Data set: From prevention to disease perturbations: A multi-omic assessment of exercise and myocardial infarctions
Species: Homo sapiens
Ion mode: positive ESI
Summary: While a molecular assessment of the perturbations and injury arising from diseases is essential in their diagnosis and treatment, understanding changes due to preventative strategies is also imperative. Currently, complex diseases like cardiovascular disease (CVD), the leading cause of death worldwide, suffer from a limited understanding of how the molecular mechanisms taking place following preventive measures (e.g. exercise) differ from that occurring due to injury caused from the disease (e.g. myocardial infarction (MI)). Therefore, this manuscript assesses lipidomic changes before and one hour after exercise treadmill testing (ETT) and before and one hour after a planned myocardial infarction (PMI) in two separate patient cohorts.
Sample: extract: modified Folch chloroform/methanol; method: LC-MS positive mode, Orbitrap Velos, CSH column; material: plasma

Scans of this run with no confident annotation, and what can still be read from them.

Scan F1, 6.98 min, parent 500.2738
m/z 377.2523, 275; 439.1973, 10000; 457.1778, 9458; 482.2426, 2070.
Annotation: Ion formula C23H44NNaO7P+; adduct and structure open. A better scan would help confirm this. Some main peaks are unassigned, so the spectrum may be mixed.

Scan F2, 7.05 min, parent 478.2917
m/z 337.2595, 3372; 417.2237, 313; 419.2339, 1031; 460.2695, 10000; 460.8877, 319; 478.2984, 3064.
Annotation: Ion formula C23H45NO7P+; adduct and structure open. A better scan would help confirm this. Some main peaks are unassigned, so the spectrum may be mixed.

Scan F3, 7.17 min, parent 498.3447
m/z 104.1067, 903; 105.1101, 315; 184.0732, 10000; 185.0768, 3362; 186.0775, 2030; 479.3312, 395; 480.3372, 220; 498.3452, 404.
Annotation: Ion formula probably C24H51NO7P+. The selected precursor is its M+2 isotope peak. Confidence 0.66.

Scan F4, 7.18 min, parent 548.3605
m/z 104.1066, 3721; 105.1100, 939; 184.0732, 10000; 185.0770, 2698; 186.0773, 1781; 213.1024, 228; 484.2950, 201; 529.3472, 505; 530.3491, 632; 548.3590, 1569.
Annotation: Tentatively the lipid LPC 20:3 (C28H52NO7P, [M+H]+). The selected precursor is its M+2 isotope peak. Confidence 0.64.

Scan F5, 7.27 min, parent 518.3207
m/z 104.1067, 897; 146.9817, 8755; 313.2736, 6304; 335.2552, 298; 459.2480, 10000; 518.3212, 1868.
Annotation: Tentatively the lipid LPC 16:0 (C24H50NO7P, [M+Na]+). Confidence 0.64.
Peaks:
- 104.1067 C5H14NO+
- 146.9817 C2H5NaO4P+
- 313.2736 C19H37O3+
- 459.2480 C21H41NaO7P+
- 518.3212 precursor

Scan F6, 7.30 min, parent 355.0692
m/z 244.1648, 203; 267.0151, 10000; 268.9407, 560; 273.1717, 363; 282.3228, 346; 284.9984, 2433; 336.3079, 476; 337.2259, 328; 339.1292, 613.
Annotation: Likely siloxane background ion. A better scan would help confirm this. Confidence 0.93.

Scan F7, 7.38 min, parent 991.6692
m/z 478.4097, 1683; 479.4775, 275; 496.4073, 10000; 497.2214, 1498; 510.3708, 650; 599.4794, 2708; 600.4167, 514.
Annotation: Ion formula C48H101N2O14P2+; adduct and structure open. A better scan would help confirm this. Confidence 0.95.
Peaks:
- 478.4097 C26H56NO6+
- 599.4794 C35H68O5P+
- 600.4167 C29H64NO7P2+

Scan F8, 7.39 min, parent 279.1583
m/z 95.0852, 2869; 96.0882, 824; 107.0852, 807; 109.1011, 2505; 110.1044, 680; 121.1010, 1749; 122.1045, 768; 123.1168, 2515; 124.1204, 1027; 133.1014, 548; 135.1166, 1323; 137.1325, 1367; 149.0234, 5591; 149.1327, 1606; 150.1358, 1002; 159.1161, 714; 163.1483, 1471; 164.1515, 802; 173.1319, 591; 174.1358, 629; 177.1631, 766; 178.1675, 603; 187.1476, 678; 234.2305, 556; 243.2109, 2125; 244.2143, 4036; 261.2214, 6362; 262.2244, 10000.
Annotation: C16H23O4+; most likely C16H22O4 as [M+H]+. No structure assigned.
